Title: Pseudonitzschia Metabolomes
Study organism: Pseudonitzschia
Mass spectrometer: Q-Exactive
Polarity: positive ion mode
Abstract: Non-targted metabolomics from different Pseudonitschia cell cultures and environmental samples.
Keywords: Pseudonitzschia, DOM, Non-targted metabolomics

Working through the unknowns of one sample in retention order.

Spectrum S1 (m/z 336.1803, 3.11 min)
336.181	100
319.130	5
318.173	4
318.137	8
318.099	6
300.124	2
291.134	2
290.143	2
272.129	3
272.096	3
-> No annotation.

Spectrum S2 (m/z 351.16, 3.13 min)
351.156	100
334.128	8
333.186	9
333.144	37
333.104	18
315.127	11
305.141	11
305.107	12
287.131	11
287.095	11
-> No confident match or formula.

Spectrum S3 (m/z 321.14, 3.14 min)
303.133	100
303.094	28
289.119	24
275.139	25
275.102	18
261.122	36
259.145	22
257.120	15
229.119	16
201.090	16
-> Unassigned.

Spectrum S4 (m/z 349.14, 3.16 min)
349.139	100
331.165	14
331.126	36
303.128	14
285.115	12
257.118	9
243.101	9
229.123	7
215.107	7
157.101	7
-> Low-mass fragments fit 157.101 C12H13+.

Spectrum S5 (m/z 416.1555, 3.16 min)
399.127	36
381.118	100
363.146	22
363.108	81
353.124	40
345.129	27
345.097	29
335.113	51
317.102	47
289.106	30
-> No annotation.

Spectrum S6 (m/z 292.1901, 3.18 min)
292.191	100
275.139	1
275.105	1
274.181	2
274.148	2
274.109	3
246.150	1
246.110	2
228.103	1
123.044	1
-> Low-mass fragments fit 123.044 C7H7O2+.

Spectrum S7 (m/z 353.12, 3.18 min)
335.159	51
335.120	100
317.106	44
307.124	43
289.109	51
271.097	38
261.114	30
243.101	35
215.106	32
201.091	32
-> Probably not a sample metabolite as such: calcium adduct ion, CaC15H25N2O3S+. Confidence 0.66.

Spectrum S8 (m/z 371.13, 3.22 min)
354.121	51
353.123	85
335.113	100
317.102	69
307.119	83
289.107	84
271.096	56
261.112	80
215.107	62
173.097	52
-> Probably not a sample metabolite as such: calcium adduct ion, CaC17H28O4Cl+. Confidence 0.59.

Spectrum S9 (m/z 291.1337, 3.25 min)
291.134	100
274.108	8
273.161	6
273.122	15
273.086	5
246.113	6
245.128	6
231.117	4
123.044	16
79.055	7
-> Low-mass fragments fit 123.044 C7H7O2+, 79.055 C6H7+.

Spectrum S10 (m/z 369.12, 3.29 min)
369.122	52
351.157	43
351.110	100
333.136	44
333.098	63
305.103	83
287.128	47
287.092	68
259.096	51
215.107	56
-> No annotation.

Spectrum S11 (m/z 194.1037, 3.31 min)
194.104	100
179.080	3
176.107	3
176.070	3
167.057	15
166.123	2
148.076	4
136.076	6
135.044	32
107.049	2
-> Likely siloxane background ion. Confidence 0.95.

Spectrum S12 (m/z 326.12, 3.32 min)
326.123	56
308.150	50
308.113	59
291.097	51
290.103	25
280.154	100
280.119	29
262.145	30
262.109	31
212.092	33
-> Unassigned.

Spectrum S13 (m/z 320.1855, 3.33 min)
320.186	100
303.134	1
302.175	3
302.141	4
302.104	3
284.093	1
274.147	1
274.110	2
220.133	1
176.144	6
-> No annotation.

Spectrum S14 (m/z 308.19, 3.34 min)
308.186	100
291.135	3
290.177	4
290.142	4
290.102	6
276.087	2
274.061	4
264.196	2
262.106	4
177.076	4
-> Not annotated.

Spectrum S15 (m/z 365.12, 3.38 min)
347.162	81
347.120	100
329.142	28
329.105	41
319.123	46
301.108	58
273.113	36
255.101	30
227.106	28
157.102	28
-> Probably not a sample metabolite as such: calcium adduct ion, CaC16H25N2O3S+. Confidence 0.71.

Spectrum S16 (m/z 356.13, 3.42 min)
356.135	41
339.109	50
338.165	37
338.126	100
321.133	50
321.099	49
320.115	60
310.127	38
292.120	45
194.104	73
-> Unknown.

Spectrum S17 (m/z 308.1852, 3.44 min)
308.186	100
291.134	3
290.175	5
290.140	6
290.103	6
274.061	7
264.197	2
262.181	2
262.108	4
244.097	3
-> No confident match or formula.

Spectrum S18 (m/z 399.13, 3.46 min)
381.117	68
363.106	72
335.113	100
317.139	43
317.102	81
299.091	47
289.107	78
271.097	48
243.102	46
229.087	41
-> Probably not a sample metabolite as such: calcium adduct ion, CaC15H28O8Na+. Confidence 0.84.

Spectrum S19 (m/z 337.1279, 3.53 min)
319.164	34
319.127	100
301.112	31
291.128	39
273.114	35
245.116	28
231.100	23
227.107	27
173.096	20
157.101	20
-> Low-mass fragments fit 157.101 C12H13+.

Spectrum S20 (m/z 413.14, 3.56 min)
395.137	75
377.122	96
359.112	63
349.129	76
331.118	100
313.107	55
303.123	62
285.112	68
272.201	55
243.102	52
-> Probably not a sample metabolite as such: calcium adduct ion, CaC14H31NO8S+. Confidence 0.86.

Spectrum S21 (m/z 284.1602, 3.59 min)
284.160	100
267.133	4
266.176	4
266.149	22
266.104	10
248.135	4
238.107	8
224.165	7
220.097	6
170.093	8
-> Low-mass fragments fit 170.093 C7H12N3O2+.

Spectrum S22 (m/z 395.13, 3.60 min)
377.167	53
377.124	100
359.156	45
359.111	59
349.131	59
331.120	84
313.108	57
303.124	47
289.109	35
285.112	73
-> Unknown.

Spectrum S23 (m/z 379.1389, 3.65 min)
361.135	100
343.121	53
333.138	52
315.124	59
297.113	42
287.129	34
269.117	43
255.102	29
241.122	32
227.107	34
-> Not annotated.

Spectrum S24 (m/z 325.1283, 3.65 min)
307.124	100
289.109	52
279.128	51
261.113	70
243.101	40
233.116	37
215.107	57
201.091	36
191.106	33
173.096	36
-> No confident match or formula.

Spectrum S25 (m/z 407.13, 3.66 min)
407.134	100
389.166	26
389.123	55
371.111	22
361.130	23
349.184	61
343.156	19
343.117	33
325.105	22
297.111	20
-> Not annotated.

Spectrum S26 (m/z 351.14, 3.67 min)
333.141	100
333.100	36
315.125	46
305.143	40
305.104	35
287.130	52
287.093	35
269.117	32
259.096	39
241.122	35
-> No annotation.

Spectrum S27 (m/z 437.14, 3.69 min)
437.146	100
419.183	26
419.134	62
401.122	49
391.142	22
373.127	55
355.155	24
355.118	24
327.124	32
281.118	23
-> No confident match or formula.

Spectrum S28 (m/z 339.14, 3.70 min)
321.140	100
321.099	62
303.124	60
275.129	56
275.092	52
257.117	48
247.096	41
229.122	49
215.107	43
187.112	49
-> Unassigned.

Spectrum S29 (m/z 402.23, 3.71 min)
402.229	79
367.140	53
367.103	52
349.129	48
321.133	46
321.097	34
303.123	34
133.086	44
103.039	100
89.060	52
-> Low-mass fragments fit 133.086 C6H13O3+, 103.039 C4H7O3+, 89.060 C4H9O2+. Commonly read as 133.086 (polyethylene glycol unit), 89.060 (polyethylene glycol unit), though other structures fit.

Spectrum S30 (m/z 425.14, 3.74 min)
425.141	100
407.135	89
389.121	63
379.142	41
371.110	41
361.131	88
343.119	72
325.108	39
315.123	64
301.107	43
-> Probably not a sample metabolite as such: calcium adduct ion, CaC15H31NO8S+. A better scan would help confirm this. Confidence 0.69.

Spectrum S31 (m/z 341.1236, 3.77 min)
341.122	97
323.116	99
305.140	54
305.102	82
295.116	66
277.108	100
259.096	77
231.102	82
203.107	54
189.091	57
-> No confident match or formula.

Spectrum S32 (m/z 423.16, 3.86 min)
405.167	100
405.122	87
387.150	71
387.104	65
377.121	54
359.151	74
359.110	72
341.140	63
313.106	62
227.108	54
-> Likely metal adduct ion. Confidence 0.58.

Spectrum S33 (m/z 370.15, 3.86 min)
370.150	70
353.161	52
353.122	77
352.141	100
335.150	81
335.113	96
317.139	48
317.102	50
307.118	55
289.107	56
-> Unassigned.

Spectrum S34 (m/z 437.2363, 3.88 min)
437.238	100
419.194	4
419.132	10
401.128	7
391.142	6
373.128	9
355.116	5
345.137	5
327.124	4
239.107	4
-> Unassigned.
